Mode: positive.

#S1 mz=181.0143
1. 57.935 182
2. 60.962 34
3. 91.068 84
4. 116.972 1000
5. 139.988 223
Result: Likely inorganic or metal-containing ion. This scan alone may not settle the call. Retention time: 6.9 min.

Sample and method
Species: Mus musculus
Acquired on: Q Exactive
Study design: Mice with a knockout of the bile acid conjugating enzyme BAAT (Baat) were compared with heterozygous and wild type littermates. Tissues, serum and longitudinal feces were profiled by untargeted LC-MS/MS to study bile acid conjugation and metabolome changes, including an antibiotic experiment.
Sample metadata: material: cecum; genotype: wild type; extract: 70% methanol
Study: BAAT knockout mouse metabolome
Keywords: Mouse, bile acid, BAAT
Accession: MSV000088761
